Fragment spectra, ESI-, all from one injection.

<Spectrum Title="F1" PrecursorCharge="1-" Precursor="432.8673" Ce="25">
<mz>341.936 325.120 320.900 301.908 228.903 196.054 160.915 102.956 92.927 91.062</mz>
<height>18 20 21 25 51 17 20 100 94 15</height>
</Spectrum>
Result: Likely inorganic or metal-containing ion. RT 19.4 min.

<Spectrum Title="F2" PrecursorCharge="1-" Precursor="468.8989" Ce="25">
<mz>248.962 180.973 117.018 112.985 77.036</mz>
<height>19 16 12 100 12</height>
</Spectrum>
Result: Probably not a sample metabolite as such: salt cluster ion, C7H3O10F6Na3K-. RT 19.4 min.

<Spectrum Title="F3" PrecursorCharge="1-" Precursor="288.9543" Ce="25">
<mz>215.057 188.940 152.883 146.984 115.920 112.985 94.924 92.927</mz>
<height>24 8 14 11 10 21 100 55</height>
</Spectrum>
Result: Likely inorganic or metal-containing ion. The spectrum may be mixed. RT 19.4 min.

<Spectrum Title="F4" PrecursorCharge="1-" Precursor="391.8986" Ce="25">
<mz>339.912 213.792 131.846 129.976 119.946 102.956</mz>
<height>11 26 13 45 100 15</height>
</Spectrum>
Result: Likely inorganic or metal-containing ion. RT 19.4 min.

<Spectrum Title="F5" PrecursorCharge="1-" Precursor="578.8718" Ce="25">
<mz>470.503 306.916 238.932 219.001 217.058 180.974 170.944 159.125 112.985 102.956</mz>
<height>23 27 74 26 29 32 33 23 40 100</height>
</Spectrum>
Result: Likely inorganic or metal-containing ion. RT 19.4 min.

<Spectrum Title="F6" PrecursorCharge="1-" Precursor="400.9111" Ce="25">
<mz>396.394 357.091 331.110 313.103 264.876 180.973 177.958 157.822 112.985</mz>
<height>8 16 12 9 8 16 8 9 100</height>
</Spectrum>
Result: Likely inorganic or metal-containing ion. RT 19.4 min.

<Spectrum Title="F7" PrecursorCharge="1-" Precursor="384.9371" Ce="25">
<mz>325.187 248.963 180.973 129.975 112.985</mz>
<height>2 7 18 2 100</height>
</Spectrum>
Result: Probably not a sample metabolite as such: salt cluster ion, C6O6F9Na2-. RT 19.5 min.

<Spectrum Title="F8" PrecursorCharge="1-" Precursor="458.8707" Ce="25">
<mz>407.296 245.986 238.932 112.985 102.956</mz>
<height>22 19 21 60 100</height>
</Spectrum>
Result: Likely inorganic or metal-containing ion. RT 19.5 min.

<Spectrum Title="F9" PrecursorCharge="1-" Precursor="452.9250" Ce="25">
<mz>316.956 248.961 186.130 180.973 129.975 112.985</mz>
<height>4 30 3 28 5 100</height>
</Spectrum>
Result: Likely inorganic or metal-containing ion. RT 19.5 min.

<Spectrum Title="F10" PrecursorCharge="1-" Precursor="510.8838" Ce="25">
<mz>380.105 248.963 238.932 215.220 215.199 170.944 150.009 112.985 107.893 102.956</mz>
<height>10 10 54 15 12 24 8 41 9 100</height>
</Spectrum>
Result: Likely inorganic or metal-containing ion. RT 19.5 min.

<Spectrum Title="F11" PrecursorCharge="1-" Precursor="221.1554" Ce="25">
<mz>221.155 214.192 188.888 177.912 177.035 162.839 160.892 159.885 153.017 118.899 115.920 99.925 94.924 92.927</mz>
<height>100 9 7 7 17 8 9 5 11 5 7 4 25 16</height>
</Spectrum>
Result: Tentative composition C14H21O2-. The spectrum may be mixed. RT 19.5 min.

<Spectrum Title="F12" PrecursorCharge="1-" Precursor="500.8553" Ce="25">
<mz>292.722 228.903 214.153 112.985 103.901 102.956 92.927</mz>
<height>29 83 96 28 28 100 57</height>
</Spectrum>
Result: Likely inorganic or metal-containing ion. RT 19.5 min.

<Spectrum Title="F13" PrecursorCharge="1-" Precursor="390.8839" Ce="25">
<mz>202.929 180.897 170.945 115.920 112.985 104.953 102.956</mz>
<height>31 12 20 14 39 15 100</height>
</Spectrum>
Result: Likely inorganic or metal-containing ion. RT 19.5 min.

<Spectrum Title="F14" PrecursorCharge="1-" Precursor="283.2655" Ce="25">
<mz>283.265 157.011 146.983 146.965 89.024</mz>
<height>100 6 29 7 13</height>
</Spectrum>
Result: Tentative composition C18H35O2-. RT 19.5 min.

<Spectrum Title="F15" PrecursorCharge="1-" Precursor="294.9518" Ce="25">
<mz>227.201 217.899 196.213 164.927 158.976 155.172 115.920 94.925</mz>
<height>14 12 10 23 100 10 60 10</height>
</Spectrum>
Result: Likely inorganic or metal-containing ion. RT 19.5 min.

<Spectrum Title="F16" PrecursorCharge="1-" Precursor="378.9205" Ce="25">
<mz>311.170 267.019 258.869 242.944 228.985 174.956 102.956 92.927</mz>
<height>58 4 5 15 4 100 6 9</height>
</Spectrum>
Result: Likely inorganic or metal-containing ion. The spectrum may be mixed. RT 19.5 min.

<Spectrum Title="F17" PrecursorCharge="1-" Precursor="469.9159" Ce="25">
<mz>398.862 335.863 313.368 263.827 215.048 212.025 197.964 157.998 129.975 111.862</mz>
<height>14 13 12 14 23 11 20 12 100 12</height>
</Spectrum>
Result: Likely inorganic or metal-containing ion. RT 19.6 min.

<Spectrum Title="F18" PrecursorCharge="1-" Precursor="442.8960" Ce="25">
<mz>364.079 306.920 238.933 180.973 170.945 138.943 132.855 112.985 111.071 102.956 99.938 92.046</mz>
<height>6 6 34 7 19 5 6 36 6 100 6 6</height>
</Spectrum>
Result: Likely inorganic or metal-containing ion. RT 19.6 min.

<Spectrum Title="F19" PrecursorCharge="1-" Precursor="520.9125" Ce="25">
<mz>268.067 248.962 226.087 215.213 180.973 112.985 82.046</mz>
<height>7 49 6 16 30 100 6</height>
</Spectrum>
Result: Likely inorganic or metal-containing ion. RT 19.6 min.

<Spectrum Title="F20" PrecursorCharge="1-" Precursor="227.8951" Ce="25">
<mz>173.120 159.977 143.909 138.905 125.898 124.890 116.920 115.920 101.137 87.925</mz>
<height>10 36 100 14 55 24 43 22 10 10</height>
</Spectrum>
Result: Likely inorganic or metal-containing ion. RT 19.6 min.

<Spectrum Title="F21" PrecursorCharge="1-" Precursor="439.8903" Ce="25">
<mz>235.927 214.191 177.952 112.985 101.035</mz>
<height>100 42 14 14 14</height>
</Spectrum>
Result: Likely inorganic or metal-containing ion. RT 19.6 min.

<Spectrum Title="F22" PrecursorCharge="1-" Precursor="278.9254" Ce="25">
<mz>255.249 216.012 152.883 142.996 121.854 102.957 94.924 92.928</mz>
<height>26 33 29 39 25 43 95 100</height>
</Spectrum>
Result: Likely inorganic or metal-containing ion. The spectrum may be mixed. RT 19.6 min.

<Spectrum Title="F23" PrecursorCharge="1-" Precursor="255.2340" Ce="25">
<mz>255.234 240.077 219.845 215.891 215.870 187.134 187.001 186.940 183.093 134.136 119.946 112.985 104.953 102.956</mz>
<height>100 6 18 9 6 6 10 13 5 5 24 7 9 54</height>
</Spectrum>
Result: Composition C16H31O2-; not identified further. Much of the strong signal is not assigned to this ion. RT 19.7 min.

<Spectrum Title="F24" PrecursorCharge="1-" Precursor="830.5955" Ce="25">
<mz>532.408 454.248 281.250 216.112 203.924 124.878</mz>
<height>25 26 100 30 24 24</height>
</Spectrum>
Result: Probably PC 36:2, C44H84NO8P, as [M+HCOO]-. RT 19.7 min.
Peak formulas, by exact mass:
  m/z 532.408 C33H57O3P-•
  m/z 281.250 C18H33O2-

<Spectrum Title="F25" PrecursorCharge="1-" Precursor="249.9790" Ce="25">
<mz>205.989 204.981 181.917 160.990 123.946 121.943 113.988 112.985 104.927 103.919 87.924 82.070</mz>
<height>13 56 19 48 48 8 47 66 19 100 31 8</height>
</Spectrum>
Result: Likely inorganic or metal-containing ion. RT 19.7 min.

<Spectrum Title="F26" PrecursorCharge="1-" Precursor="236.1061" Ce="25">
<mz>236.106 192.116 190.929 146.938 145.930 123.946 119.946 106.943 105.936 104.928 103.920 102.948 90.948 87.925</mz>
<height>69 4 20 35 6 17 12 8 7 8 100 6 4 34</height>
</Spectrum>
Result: Likely inorganic or metal-containing ion. The spectrum may be mixed. RT 19.7 min.

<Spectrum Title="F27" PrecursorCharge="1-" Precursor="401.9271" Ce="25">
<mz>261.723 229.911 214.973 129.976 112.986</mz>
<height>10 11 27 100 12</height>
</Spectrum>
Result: Likely inorganic or metal-containing ion. RT 19.7 min.

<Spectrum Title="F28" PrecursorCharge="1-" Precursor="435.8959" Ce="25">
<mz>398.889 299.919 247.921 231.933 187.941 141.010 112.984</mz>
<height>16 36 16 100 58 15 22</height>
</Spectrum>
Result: Likely inorganic or metal-containing ion. RT 19.7 min.

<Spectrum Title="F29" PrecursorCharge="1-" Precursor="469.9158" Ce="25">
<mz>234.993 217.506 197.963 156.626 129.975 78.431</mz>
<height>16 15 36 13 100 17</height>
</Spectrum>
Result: Probably not a sample metabolite as such: salt cluster ion, C6H6NO15Na6-. This scan alone may not settle the call. RT 19.7 min.

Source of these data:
Organism or sample type: Homo sapiens
Mass spectrometer: ABI Sciex 6600 TripleTOF
Material: Cultured cells
Strain: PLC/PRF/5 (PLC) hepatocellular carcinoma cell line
Genotype: wild type
Sample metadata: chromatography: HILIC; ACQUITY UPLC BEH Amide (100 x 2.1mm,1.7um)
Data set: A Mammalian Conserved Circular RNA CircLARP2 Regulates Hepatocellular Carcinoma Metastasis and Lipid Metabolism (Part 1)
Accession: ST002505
